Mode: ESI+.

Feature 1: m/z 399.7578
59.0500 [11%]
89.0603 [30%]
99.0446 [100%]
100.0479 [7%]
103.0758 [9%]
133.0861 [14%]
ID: Small ions: 103.0758 C5H11O2+, 99.0446 C5H7O2+, 89.0603 C4H9O2+, 59.0500 C3H7O+. Often a marker: 89.0603 (polyethylene glycol unit); isomers are possible. RT = 9.5 min

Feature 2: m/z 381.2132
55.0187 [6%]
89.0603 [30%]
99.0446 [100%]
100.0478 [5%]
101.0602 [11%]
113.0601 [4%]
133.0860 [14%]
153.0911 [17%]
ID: Tentatively C=CC(=O)OCCOCCOCCOCCOCCOCCOCCO or a related isomer (C17H32O9, [M+H]+). Confidence 0.50. RT = 9.6 min.
Possible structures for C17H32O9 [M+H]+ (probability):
  C=CC(=O)OCCOCCOCCOCCOCCOCCOCCO: 0.41
  not listed: 0.59
Assigned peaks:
  153.0911 = C9H13O2+
  113.0601 = C6H9O2+
  101.0602 = C5H9O2+
  99.0446 = C5H7O2+
  89.0603 = C4H9O2+
  55.0187 = C3H3O+

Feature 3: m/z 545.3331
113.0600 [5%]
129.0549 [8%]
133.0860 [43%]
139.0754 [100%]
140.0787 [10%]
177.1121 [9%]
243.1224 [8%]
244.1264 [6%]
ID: Ion formula probably C28H49O10+. Confidence 0.51. RT = 9.6 min.
Assigned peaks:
  243.1224 = C12H19O5+
  177.1121 = C8H17O4+
  139.0754 = C8H11O2+
  129.0549 = C6H9O3+
  113.0600 = C6H9O2+

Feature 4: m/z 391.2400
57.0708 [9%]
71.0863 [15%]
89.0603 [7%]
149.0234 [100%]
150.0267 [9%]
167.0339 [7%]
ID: Small ions: 89.0603 C4H9O2+, 71.0863 C5H11+, 57.0708 C4H9+. RT = 9.6 min

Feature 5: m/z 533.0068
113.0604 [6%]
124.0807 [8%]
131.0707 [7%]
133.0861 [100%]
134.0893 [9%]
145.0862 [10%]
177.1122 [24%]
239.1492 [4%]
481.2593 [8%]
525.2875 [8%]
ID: Small ions: 131.0707 C6H11O3+, 113.0604 C6H9O2+. RT = 9.6 min

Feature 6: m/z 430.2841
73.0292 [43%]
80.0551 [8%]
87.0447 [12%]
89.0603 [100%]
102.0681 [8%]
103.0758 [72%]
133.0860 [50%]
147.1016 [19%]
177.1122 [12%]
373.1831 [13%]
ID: Small ions: 103.0758 C5H11O2+, 89.0603 C4H9O2+, 87.0447 C4H7O2+, 73.0292 C3H5O2+. Often a marker: 89.0603 (polyethylene glycol unit); isomers are possible. RT = 9.6 min

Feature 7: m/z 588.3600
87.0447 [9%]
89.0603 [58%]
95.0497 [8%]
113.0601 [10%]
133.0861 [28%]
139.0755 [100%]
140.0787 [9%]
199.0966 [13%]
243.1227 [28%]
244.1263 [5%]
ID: Tentative formulas, best first: C26H54NO13+, score 0.82. The first would be C26H50O13 as [M+NH4]+. Assuming C26H54NO13+: fragments: 243.1227 C12H19O5+, 199.0966 C10H15O4+, 139.0755 C8H11O2+, 113.0601 C6H9O2+, 95.0497 C6H7O+, 89.0603 C4H9O2+, 87.0447 C4H7O2+. RT = 9.6 min

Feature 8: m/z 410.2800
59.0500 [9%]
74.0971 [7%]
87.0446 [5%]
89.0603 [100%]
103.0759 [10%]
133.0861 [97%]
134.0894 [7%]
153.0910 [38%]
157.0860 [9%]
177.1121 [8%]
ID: Small ions: 103.0759 C5H11O2+, 89.0603 C4H9O2+, 87.0446 C4H7O2+, 74.0971 C4H12N+, 59.0500 C3H7O+. Often a marker: 89.0603 (polyethylene glycol unit); isomers are possible. RT = 9.6 min

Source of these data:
Source: Theonella swinhoei
Instrument: Q Exactive
Strain: yellow chemotype
Dataset: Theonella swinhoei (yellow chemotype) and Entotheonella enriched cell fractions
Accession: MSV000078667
